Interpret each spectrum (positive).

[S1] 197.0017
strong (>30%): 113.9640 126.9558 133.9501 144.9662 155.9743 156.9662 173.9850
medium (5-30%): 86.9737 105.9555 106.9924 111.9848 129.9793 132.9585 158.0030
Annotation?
Reads as inorganic or metal-containing ion. Estimated probability 0.80. Retention time: 593 s.

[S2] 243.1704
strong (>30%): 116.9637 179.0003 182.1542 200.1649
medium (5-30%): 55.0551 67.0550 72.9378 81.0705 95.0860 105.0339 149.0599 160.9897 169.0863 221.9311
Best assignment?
The ion is C12H23N2O3+. This scan alone may not settle the call. Some main peaks are unassigned, so the spectrum may be mixed. Retention time: 192 s.

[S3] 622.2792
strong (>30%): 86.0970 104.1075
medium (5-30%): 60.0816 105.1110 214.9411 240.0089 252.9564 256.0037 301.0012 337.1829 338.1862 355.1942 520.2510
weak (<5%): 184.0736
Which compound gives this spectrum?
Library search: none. No formula scored well. Small ions: 104.1075 C5H14NO+, 86.0970 C5H12N+. Possible markers: 104.1075 (choline). Retention time: 320 s.

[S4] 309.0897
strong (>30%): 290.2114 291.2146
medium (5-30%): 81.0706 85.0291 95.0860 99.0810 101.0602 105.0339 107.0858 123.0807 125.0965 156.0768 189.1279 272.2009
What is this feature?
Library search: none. No formula scored well. Small ions: 125.0965 C8H13O+, 123.0807 C8H11O+, 107.0858 C8H11+, 101.0602 C5H9O2+, 99.0810 C6H11O+, 95.0860 C7H11+, 85.0291 C4H5O2+. Retention time: 208 s.

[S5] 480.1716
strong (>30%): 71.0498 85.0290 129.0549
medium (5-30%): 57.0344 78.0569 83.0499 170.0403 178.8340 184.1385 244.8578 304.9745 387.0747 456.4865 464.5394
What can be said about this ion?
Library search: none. No formula scored well. Small ions: 129.0549 C6H9O3+, 85.0290 C4H5O2+. Retention time: 71 s.

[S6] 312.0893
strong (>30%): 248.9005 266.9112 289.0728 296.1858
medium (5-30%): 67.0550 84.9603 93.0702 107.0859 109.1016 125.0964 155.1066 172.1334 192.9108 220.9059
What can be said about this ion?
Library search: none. No formula scored well. Small ions: 125.0964 C8H13O+, 109.1016 C8H13+, 107.0859 C8H11+, 93.0702 C7H9+. Retention time: 224 s.

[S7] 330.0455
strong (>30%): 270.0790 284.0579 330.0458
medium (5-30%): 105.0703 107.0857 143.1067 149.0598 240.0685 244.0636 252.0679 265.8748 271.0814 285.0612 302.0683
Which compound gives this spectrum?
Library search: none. No formula scored well. Small ions: 107.0857 C8H11+, 105.0703 C8H9+. Retention time: 162 s.

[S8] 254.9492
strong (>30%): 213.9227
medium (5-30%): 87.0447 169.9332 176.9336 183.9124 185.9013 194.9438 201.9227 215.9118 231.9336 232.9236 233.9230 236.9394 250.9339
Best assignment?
Reads as inorganic or metal-containing ion. Estimated probability 0.65. Retention time: 6 s.

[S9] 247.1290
strong (>30%): 86.0970 [C5H12N+] 88.0398 [C3H6NO2+] 126.0916 [C7H12NO+] 128.9874 132.1021 [C6H14NO2+] 141.1024 [C7H13N2O+] 166.0864 [C9H12NO2+ (loss of CH7NO3)] 173.9848 187.1079 [C8H15N2O3+ (loss of C2H4O2)] 201.1233 [C9H17N2O3+ (loss of CH2O2)] 201.9799 224.9274
medium (5-30%): 124.0872 156.9823
Annotation?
C10H19N2O5+; most likely C10H18N2O5 as [M+H]+. No structure assigned. Likely class: Carboxylic acids and derivatives. Estimated probability 0.78. Retention time: 49 s.
Candidates for C10H18N2O5 [M+H]+, with the chance of each: Asp-Ile, CCC(C)C(NC(=O)C(N)CC(=O)O)C(=O)O: 7%; aspartylleucine, CC(C)CC(NC(=O)C(N)CC(=O)O)C(=O)O: 5%; none of these: 88%

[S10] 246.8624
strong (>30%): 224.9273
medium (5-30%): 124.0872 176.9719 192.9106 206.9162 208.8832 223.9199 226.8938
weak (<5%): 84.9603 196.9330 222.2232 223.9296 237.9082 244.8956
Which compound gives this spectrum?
Reads as inorganic or metal-containing ion. Estimated probability 0.80. Retention time: 569 s.

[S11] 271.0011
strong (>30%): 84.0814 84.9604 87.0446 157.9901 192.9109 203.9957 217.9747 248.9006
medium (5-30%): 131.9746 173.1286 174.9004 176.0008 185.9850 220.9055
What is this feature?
Likely iron adduct ion: FeC5H14N3O4Cl+. Estimated probability 0.76. Retention time: 58 s.

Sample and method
Species: Homo sapiens
MS platform: Q Exactive
Study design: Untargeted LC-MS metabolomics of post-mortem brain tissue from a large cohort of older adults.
Sample: material: brain tissue
Title: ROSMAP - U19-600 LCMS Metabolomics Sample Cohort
Keywords: brain
Repository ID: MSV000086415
